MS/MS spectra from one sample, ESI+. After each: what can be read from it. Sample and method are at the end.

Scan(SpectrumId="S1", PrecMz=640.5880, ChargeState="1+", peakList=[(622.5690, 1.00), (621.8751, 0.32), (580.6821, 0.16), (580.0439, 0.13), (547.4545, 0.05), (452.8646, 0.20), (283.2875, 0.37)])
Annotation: Reads as inorganic or metal-containing ion. Estimated probability 0.65. Retention 17.2 min.

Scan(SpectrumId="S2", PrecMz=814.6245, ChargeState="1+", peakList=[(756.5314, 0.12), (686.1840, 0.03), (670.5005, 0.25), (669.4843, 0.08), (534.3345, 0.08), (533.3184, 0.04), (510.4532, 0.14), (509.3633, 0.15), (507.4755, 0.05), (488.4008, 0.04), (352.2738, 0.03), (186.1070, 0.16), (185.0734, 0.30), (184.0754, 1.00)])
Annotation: Tentative composition C46H89NO8P+. Estimated probability 0.53. Retention 17.2 min.
Assigned peaks: 184.0754: C12H10NO+; 507.4755: C33H63O3+; 510.4532: C31H60NO4+; 669.4843: C38H70O7P+ loss of C8H19NO

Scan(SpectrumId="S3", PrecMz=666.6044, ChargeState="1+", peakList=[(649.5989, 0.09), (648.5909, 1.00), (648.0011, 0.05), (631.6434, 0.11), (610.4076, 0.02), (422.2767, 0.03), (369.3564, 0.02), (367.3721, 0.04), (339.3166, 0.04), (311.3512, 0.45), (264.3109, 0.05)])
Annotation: Tentative composition C41H80NO5+. This scan alone may not settle the call. Estimated probability 0.71. Retention 17.6 min.
Assigned peaks: 648.5909: C41H78NO4+ loss of H2O

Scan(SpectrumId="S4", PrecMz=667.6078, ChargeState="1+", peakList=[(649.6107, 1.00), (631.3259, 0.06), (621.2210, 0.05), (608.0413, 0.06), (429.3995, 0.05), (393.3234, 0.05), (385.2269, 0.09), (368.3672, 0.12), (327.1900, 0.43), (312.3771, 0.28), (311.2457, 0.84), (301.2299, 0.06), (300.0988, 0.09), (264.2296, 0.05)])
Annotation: Tentative composition C41H80NO5+. The selected precursor is its M+1 isotope peak. Retention 17.6 min.

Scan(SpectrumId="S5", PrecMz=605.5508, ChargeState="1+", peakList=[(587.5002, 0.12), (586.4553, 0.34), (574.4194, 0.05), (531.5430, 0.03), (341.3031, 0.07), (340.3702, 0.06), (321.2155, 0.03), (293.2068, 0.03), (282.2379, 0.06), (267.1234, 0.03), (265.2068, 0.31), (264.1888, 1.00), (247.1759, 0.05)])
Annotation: Tentative composition C39H73O4+. Retention 17.9 min.

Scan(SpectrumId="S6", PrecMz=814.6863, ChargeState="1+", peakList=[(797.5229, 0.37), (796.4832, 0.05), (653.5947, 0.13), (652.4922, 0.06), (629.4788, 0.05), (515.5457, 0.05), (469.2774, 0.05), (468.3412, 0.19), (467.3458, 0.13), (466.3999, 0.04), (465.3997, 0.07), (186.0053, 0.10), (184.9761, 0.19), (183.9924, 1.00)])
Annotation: Tentative composition C51H90NO6+. The selected precursor is its M+2 isotope peak. Retention 18.6 min.

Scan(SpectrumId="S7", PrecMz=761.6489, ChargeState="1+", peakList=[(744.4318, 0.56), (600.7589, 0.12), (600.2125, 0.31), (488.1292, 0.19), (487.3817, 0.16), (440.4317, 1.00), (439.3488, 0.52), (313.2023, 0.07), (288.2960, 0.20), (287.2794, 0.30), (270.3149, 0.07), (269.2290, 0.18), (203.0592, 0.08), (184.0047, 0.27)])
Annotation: Tentative composition C43H90N2O6P+. This scan alone may not settle the call. Retention 19.6 min.

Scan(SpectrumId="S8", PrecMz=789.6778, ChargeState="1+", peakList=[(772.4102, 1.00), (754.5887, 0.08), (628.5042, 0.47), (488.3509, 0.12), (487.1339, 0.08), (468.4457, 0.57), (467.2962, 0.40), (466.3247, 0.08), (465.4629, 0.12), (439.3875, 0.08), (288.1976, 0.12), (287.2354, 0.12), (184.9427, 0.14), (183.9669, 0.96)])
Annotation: Tentative composition C49H90NO6+. The selected precursor is its M+1 isotope peak. Retention 19.7 min.

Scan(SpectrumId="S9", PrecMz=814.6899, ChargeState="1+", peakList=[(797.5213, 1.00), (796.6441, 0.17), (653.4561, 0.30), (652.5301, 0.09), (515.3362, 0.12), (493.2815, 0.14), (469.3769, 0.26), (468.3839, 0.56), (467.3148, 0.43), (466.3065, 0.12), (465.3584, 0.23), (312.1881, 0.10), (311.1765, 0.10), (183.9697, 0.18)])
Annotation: Tentative composition C51H92NO6+. Much of the strong signal is not assigned to this ion. Retention 19.7 min.

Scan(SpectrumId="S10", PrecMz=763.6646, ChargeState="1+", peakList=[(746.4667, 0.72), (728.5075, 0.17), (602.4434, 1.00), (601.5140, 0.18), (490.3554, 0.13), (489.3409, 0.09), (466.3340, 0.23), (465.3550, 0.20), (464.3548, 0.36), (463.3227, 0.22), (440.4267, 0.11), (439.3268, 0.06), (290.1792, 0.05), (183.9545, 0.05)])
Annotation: Tentative composition C47H88NO6+. The selected precursor is its M+1 isotope peak. Retention 19.7 min.

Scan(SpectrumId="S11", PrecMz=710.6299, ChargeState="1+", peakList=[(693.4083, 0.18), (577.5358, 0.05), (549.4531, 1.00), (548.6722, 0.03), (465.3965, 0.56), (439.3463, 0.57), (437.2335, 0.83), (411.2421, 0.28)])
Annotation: Tentative composition C43H84NO6+. Much of the strong signal is not assigned to this ion. Retention 19.7 min.

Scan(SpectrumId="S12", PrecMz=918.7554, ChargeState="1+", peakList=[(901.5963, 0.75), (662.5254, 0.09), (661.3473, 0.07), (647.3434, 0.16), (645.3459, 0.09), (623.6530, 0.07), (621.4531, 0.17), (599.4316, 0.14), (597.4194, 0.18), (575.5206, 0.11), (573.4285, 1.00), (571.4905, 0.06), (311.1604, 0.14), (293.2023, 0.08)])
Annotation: Tentative composition C59H100NO6+. Retention 19.8 min.
Assigned peaks: 573.4285: C39H57O3+; 597.4194: C37H57O6+; 599.4316: C37H59O6+; 621.4531: C40H61O5+; 623.6530: C45H83+

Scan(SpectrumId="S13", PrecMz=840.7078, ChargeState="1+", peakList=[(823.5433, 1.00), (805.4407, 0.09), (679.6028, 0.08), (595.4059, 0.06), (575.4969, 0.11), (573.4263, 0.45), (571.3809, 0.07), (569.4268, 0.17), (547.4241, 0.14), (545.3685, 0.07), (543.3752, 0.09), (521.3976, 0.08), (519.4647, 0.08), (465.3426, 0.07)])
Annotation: Tentative composition C53H94NO6+. Much of the strong signal is not assigned to this ion. Retention 20.0 min.

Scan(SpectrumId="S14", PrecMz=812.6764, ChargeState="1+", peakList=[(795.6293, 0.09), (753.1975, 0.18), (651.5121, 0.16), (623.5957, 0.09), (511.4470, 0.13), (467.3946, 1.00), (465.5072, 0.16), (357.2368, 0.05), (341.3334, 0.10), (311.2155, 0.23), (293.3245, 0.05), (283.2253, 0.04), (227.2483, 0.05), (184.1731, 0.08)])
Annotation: Tentative composition C51H90NO6+. This scan alone may not settle the call. Estimated probability 0.73. Retention 20.0 min.
Assigned peaks: 283.2253: C17H31O3+; 465.5072: C32H65O+; 511.4470: C35H59O2+; 623.5957: C40H79O4+ loss of C11H11NO2

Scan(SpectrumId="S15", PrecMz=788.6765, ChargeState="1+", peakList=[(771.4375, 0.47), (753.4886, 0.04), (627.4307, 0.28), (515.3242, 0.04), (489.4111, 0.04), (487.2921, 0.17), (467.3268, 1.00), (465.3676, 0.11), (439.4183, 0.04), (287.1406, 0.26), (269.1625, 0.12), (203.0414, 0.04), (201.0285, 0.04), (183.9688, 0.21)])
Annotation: Tentative composition C49H90NO6+. This scan alone may not settle the call. Estimated probability 0.72. Retention 20.0 min.
Assigned peaks: 287.1406: C21H19O+

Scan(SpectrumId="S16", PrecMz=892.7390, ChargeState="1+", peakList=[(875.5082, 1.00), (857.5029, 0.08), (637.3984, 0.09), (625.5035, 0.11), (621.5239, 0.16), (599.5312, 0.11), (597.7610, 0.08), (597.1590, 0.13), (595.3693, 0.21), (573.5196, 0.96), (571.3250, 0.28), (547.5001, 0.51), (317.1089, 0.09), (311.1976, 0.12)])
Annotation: Tentative composition C57H98NO6+. Estimated probability 0.57. Retention 20.2 min.
Assigned peaks: 311.1976: C21H27O2+; 573.5196: C38H69O3+; 621.5239: C42H69O3+

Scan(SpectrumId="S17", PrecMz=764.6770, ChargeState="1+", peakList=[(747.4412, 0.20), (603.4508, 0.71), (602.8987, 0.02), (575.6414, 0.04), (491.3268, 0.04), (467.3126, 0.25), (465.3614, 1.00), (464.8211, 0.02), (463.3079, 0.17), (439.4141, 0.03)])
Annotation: Tentative composition C47H90NO6+. This scan alone may not settle the call. Much of the strong signal is not assigned to this ion. Retention 20.2 min.

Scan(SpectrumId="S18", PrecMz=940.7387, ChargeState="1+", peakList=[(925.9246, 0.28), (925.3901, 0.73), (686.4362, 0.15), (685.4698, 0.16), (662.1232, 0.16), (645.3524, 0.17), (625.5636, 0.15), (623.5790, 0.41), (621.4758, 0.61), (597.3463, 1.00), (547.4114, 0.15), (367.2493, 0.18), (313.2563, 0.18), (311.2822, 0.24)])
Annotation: Tentative composition C61H98NO6+. Much of the strong signal is not assigned to this ion. Retention 20.2 min.

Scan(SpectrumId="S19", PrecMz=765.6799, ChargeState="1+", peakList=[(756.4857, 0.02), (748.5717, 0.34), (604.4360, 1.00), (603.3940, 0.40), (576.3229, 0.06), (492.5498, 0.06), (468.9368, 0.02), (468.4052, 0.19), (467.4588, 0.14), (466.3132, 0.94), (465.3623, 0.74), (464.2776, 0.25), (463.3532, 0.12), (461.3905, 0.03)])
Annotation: Tentative composition C47H90NO6+. The selected precursor is its M+1 isotope peak. Retention 20.2 min.

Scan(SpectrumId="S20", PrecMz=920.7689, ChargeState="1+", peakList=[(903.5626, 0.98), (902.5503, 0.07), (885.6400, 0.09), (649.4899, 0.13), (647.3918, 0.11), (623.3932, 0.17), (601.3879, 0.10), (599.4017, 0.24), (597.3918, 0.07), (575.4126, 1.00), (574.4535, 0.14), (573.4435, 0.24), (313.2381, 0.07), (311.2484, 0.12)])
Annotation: Tentative composition C59H102NO6+. This scan alone may not settle the call. Much of the strong signal is not assigned to this ion. Retention 20.3 min.

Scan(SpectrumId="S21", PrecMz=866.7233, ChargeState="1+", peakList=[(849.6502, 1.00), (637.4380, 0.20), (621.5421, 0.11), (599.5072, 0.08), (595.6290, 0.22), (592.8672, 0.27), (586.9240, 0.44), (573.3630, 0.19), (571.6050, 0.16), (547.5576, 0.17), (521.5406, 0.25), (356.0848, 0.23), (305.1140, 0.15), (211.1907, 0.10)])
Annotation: Tentative composition C55H96NO6+. This scan alone may not settle the call. Much of the strong signal is not assigned to this ion. Retention 20.3 min.

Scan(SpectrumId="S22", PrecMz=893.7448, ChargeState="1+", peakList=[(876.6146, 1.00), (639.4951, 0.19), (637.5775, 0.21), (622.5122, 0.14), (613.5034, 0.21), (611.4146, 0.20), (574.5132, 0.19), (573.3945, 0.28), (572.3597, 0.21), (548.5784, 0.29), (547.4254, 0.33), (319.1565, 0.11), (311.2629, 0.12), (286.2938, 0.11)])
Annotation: Tentative composition C57H98NO6+. The selected precursor is its M+1 isotope peak. Estimated probability 0.66. Retention 20.3 min.

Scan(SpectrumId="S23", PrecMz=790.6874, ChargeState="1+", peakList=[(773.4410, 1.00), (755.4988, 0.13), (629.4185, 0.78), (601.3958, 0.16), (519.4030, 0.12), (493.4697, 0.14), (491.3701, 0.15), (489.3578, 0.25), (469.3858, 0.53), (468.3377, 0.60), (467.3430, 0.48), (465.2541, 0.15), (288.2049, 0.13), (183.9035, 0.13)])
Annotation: Tentative composition C49H92NO6+. This scan alone may not settle the call. Much of the strong signal is not assigned to this ion. Retention 20.4 min.

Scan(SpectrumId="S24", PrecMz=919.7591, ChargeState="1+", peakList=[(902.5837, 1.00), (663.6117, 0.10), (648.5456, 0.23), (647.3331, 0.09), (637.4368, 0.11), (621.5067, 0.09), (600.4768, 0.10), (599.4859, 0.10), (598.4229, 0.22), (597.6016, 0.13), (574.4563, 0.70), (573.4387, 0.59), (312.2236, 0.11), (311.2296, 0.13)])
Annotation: Tentative composition C59H100NO6+. The selected precursor is its M+1 isotope peak. Estimated probability 0.66. Retention 20.4 min.

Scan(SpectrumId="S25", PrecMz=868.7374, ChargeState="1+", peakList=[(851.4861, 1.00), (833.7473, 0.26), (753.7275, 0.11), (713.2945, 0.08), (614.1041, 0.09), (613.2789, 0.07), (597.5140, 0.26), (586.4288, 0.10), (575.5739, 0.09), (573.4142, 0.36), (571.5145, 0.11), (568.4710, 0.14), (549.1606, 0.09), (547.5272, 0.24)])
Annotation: Tentative composition C55H98NO6+. Much of the strong signal is not assigned to this ion. Retention 20.4 min.

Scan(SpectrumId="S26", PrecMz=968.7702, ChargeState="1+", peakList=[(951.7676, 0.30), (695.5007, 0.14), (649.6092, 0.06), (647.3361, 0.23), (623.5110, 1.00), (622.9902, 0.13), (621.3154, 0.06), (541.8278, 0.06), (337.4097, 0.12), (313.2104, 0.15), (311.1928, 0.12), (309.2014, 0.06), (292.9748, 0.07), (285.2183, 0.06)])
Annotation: Tentative composition C63H102NO6+. Likely class: Glycerolipids. Estimated probability 0.83. Retention 20.5 min.
Assigned peaks: 649.6092: C42H81O4+; 695.5007: C47H67O4+

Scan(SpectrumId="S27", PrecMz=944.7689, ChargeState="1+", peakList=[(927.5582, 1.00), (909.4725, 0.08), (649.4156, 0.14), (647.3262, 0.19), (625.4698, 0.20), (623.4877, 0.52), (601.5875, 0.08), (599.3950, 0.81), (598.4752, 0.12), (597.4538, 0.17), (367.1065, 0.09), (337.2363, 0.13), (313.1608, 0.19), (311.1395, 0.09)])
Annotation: Tentative composition C61H102NO6+. This scan alone may not settle the call. Much of the strong signal is not assigned to this ion. Retention 20.5 min.

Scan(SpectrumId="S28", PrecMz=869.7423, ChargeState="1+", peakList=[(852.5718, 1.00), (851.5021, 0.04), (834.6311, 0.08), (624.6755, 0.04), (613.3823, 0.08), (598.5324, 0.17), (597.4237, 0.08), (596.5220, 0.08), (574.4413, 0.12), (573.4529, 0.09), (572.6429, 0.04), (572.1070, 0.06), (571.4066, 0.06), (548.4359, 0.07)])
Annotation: Tentative composition C55H98NO6+. The selected precursor is its M+1 isotope peak. Retention 20.6 min.

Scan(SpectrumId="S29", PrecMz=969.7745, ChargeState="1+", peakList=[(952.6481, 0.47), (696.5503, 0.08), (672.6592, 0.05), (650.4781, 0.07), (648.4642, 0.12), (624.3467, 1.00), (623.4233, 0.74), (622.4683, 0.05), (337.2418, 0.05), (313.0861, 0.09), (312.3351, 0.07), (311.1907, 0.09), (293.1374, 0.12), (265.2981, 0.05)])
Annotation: Tentative composition C63H102NO6+. The selected precursor is its M+1 isotope peak. Retention 20.6 min.

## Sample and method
Source: Mus musculus
Acquired on: LTQ-FT Thermo Scientific
Preparation in this study: Lipid droplets isolated from mouse liver, lipids extracted, diluted 1:50 for TG and 1:3 for phospholipids; reverse-phase C18 UHPLC (Hypersil GOLD) with positive ESI on LTQ-FT Ultra.
Sample metadata: treatment: fed high-fat diet; genotype: wild type; method: phospholipid positive mode LC-MS, FT-ICR; material: hepatocyte lipid droplets
Dataset: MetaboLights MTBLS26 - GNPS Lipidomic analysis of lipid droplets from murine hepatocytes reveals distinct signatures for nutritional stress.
